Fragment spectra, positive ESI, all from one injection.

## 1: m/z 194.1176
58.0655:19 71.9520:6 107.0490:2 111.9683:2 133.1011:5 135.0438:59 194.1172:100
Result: Precursor loses C3H9N to 135.0438. Main product ions: 135.0438 C8H7O2+, 133.1011 C10H13+, 58.0655 C3H8N+. Tentatively (4-carboxyphenyl)methyl-trimethylazanium, C[N+](C)(C)Cc1ccc(C(=O)O)cc1 (C11H16NO2, [M]+). Retention 2.4 min.
Possible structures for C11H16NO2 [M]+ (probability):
- (4-carboxyphenyl)methyl-trimethylazanium, C[N+](C)(C)Cc1ccc(C(=O)O)cc1: 57%
- (3-carboxyphenyl)methyl-trimethylazanium, C[N+](C)(C)Cc1cccc(C(=O)O)c1: 6%
- not listed: 37%

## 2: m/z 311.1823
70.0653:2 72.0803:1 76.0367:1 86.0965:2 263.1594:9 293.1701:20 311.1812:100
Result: Ion formula C15H28NaO5+; adduct and structure open. A better scan would help confirm this. Retention 2.6 min.

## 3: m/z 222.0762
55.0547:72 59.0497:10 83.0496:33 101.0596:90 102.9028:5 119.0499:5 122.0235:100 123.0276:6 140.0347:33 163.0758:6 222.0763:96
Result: Tentative composition C11H12NO4+. A better scan would help confirm this. Retention 2.3 min.

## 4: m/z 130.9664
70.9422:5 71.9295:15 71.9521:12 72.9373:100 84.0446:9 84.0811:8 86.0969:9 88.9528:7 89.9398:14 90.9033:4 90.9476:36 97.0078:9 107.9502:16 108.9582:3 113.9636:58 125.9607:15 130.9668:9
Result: Reads as inorganic or metal-containing ion. Retention 2.4 min.

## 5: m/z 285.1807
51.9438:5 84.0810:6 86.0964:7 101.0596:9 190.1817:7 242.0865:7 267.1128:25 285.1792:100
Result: Tentative composition C14H25N2O4+. A better scan would help confirm this. Retention 2.3 min.

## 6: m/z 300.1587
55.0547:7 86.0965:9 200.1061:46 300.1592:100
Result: Likely formula C18H21NO3 ([M+H]+, ion C18H22NO3+). Retention 2.6 min.

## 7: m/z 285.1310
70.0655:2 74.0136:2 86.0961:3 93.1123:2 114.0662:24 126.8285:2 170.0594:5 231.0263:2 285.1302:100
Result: Fragments with one fitting formula: 114.0662 C4H8N3O+, 86.0961 C5H12N+, 70.0655 C4H8N+. Retention 2.5 min.

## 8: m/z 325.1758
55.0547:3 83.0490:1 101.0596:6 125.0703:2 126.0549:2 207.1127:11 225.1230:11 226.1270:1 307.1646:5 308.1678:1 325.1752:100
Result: Precursor loses H2O to 307.1646. Tentative composition C16H25N2O5+. A better scan would help confirm this. Retention 2.4 min.

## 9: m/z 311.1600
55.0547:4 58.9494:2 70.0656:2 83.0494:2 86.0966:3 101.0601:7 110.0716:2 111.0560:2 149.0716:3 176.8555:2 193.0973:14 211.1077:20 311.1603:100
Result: Tentative composition C15H23N2O5+. Retention 2.3 min.
Possible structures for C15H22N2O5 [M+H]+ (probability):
- 5-[[3-(4-carboxybutoxy)-2-pyridinyl]amino]pentanoic acid, O=C(O)CCCCNc1ncccc1OCCCCC(=O)O: 31%
- O=C(O)CCCCN(CCCCC(=O)O)c1ncccc1O (in silico): 3%
- not listed: 66%

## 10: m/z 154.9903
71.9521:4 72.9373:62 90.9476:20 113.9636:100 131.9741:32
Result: Reads as inorganic or metal-containing ion. Retention 2.5 min.

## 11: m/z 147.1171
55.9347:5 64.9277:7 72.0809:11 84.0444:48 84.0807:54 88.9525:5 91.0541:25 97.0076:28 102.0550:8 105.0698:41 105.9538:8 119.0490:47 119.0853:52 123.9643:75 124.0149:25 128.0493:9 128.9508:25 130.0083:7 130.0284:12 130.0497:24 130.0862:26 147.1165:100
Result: Precursor loses C2H4 to 119.0853, C3H6 to 105.0698, C4H8 to 91.0541. Fragments with one fitting formula: 119.0853 C9H11+, 105.0698 C8H9+, 91.0541 C7H7+. Often a marker: 91.0541 (benzyl or tropylium); isomers are possible. Retention 2.6 min.

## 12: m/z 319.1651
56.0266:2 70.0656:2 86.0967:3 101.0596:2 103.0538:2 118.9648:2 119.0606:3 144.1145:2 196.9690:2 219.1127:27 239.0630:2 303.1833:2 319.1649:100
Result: Likely formula C17H22N2O4 ([M+H]+, ion C17H23N2O4+). A better scan would help confirm this. Retention 2.2 min.

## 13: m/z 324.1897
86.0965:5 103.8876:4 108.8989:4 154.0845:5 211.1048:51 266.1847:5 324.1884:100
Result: Likely formula C14H27N3O4 ([M+Na]+, ion C14H27N3NaO4+). Retention 2.3 min.

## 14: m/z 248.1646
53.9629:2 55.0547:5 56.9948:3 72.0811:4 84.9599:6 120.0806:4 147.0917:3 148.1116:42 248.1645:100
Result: Ion formula C15H22NO2+; adduct and structure open. A better scan would help confirm this. Retention 2.4 min.

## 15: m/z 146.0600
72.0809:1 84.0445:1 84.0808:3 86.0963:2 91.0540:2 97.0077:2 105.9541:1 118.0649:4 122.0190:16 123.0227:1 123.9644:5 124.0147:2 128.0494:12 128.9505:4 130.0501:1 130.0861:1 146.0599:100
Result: Precursor loses H2O to 128.0494, CO to 118.0649. Peaks explained: 128.0494 C9H6N+, 118.0649 C8H8N+. Ion formula C9H8NO+; adduct and structure open. Retention 2.3 min.

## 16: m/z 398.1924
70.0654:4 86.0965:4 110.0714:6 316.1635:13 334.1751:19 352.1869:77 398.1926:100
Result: Precursor loses CH2O2 to 352.1869. Fragments with one fitting formula: 110.0714 C5H8N3+, 86.0965 C5H12N+, 70.0654 C4H8N+. Tentative formulas, best first: C19H32N3O2S2+ (100% of fragment height); C18H28N3O7+ (100% of fragment height). Retention 2.2 min.

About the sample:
Source: Rattus
MS platform: Q Exactive
Study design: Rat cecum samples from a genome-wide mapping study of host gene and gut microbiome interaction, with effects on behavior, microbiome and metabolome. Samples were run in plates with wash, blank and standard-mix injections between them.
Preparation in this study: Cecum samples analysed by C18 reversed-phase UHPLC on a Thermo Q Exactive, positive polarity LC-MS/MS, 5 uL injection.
Material: cecum
Method: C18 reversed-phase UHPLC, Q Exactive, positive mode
Project: SEED - Rat Cecum
MassIVE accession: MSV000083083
